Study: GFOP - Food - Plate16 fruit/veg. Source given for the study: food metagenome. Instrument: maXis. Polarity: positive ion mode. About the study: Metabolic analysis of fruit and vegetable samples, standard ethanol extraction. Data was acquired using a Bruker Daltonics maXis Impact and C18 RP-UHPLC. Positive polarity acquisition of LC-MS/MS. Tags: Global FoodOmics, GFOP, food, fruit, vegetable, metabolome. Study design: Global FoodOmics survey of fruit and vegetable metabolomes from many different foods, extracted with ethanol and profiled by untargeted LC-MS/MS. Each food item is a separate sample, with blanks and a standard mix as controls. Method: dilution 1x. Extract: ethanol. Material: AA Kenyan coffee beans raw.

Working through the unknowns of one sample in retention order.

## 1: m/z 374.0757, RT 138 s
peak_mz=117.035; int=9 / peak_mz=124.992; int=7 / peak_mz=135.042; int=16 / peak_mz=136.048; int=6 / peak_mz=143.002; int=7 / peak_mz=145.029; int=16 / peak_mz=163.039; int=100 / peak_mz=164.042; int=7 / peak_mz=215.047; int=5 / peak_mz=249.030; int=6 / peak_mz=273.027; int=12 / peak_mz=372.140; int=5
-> No confident match or formula.

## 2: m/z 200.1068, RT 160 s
peak_mz=79.056; int=6 / peak_mz=95.050; int=5; id=C6H7O+ / peak_mz=103.055; int=25; id=C8H7+ / peak_mz=105.045; int=13 / peak_mz=105.070; int=100; id=C8H9+ / peak_mz=106.070; int=10 / peak_mz=131.075; int=5 / peak_mz=174.978; int=6 / peak_mz=176.980; int=5 / peak_mz=185.050; int=6 / peak_mz=200.105; int=16; id=precursor
-> Best ion formula, uncertain: C13H14NO+. This spectrum alone may not be enough to confirm it.

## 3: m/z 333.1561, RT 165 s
peak_mz=105.034; int=11; id=C7H5O+ / peak_mz=111.045; int=12; id=C6H7O2+ / peak_mz=120.081; int=29; id=C8H10N+ / peak_mz=135.045; int=11; id=C8H7O2+ / peak_mz=145.030; int=5 / peak_mz=149.059; int=26; id=C9H9O2+ / peak_mz=150.068; int=4 / peak_mz=163.040; int=100; id=C9H7O3+ / peak_mz=181.047; int=9 / peak_mz=186.095; int=5 / peak_mz=213.102; int=5; id=C13H13N2O+ / peak_mz=231.115; int=12 / peak_mz=259.109; int=8; id=C14H15N2O3+
-> Best ion formula, uncertain: C16H21N4O4+. This spectrum alone may not be enough to confirm it.
Chance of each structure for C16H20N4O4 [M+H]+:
  33% Glutaminyl-tryptophan, NC(=O)CCC(N)C(=O)NC(Cc1c[nH]c2ccccc12)C(=O)O
  67% not listed

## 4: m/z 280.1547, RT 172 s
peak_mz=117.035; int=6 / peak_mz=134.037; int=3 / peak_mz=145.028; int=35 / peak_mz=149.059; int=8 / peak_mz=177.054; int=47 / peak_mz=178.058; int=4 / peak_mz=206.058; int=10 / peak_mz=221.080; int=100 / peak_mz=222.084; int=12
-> Ion formula C15H22NO4+; adduct and structure open.

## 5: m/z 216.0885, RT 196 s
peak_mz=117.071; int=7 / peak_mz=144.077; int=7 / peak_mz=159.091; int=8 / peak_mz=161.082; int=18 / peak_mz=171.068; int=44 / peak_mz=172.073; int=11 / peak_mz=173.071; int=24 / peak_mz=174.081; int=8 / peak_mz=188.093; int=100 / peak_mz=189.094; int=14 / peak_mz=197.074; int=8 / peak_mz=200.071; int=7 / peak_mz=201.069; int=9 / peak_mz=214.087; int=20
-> Mass differences fit CO to 188.093, CH3NO to 171.068. By mass alone: 161.082 C8H9N4+, 159.091 C10H11N2+.

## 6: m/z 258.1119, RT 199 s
peak_mz=108.044; int=56; id=C6H6NO+ / peak_mz=122.039; int=15 / peak_mz=134.061; int=21; id=C8H8NO+ / peak_mz=137.059; int=100; id=C8H9O2+ / peak_mz=160.074; int=11 / peak_mz=172.079; int=11 / peak_mz=197.079; int=12 / peak_mz=229.074; int=47; id=C13H11NO3+• / peak_mz=240.101; int=12; id=C15H14NO2+ / peak_mz=242.083; int=11 / peak_mz=243.087; int=23 / peak_mz=244.093; int=11 / peak_mz=256.115; int=18 / peak_mz=258.112; int=99; id=precursor
-> Likely formula C15H15NO3 ([M+H]+, ion C15H16NO3+).
Chance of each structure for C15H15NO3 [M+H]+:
  15% N-[(4-hydroxy-3-methoxyphenyl)methyl]benzamide, COc1cc(CNC(=O)c2ccccc2)ccc1O
  7% 2-methoxy-6-[(2-methoxyphenyl)iminomethyl]phenol, COc1ccccc1N=Cc1cccc(OC)c1O
  78% not listed

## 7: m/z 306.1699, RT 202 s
peak_mz=95.050; int=100; id=C6H7O+ / peak_mz=96.083; int=10 / peak_mz=98.097; int=9; id=C6H12N+ / peak_mz=137.064; int=9 / peak_mz=163.041; int=17 / peak_mz=177.055; int=14; id=C10H9O3+ / peak_mz=211.120; int=12; id=C11H17NO3+• / peak_mz=212.129; int=16 / peak_mz=232.094; int=9 / peak_mz=258.149; int=12; id=C16H20NO2+ / peak_mz=261.159; int=9 / peak_mz=304.109; int=13 / peak_mz=304.155; int=27 / peak_mz=306.169; int=54; id=precursor
-> Likely formula C17H23NO4 ([M+H]+, ion C17H24NO4+).

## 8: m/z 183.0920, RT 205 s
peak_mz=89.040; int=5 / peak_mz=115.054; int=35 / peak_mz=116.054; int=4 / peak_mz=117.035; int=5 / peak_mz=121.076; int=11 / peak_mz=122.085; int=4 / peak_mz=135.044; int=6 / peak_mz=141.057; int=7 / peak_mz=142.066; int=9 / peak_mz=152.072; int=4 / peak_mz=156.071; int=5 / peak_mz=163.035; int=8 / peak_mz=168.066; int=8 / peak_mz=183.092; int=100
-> Likely formula C12H10N2 ([M+H]+, ion C12H11N2+).
